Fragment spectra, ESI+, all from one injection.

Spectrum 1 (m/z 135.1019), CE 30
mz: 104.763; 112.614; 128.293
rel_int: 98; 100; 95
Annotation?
The ion is C6H15O3+. This scan alone may not settle the call. Much of the strong signal is not assigned to this ion. It comes off at 5.2 min.

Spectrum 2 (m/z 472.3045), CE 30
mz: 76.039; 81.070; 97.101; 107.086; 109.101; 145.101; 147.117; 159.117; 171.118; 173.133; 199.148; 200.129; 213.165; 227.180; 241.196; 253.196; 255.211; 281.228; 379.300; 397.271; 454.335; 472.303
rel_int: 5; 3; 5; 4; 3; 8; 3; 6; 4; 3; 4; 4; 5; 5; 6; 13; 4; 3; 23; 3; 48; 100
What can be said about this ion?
Best ion formula, uncertain: C26H43NNaO5+. The spectrum may be mixed. It comes off at 5.2 min.

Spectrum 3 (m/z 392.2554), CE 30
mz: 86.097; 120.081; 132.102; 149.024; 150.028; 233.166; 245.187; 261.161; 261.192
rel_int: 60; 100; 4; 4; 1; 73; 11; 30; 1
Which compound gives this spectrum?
[M+H]+ of C21H33N3O4; a weak lead is Phe-Leu-Ile, CCC(C)C(NC(=O)C(CC(C)C)NC(=O)C(N)Cc1ccccc1)C(=O)O or something close to it. It comes off at 5.2 min.
Peaks: 261.161: C15H21N2O2+ | 245.187: C12H25N2O3+ | 233.166: C14H21N2O+ | 120.081: C8H10N+ | 86.097: C5H12N+

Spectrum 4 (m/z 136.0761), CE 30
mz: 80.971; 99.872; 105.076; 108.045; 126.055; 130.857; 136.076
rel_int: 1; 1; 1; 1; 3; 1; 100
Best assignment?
The ion is C8H10NO+. This scan alone may not settle the call. It comes off at 5.2 min.

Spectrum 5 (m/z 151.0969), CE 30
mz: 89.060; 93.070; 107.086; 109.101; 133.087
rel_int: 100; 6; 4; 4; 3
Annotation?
[M+H]+ of C6H14O4; best candidate, uncertain: Triethylene glycol, OCCOCCOCCO. Class: Organooxygen compounds. It comes off at 5.3 min.
Peaks: 89.060: C4H9O2+ loss of C2H6O2
Chance of each structure for C6H14O4 [M+H]+: Triethylene glycol, OCCOCCOCCO, p=0.59 | 1,2-bis(methoxymethoxy)ethane, COCOCCOCOC, p=0.06 | something else, p=0.35

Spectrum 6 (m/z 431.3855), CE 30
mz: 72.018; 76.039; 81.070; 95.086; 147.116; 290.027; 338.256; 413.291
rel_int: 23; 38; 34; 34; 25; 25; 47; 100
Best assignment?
Fragments with one fitting formula: 95.086 C7H11+, 81.070 C6H9+, 76.039 C2H6NO2+. It comes off at 5.3 min.

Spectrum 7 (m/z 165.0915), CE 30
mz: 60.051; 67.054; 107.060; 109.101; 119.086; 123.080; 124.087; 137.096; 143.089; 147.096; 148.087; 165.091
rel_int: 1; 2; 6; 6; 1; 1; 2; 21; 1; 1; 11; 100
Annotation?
[M+H]+ of C10H12O2; best candidate, uncertain: Duroquinone, CC1=C(C)C(=O)C(C)=C(C)C1=O. It comes off at 5.3 min.
Peaks: 165.091: precursor | 137.096: C9H13O+ loss of CO | 123.080: C8H11O+ loss of C2H2O | 119.086: C9H11+ loss of CH2O2 | 109.101: C8H13+ loss of C2O2 | 67.054: C5H7+ loss of C5H6O2
Chance of each structure for C10H12O2 [M+H]+: Duroquinone, CC1=C(C)C(=O)C(C)=C(C)C1=O, p=0.59 | CC1=C2CCC(C)C=C2OC1=O, p=0.04 | something else, p=0.37

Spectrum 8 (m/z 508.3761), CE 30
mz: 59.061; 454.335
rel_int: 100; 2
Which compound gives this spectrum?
Best ion formula, uncertain: C28H50N3O5+. Another ion of the same compound would help confirm this. It comes off at 5.3 min.
Peaks: 59.061: C2H7N2+

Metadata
Mass spectrometer: Thermo Q Exactive Plus Orbitrap
Method: HILIC, positive mode
Run type: pooled QC
Run details: material: Jejunum
Dataset: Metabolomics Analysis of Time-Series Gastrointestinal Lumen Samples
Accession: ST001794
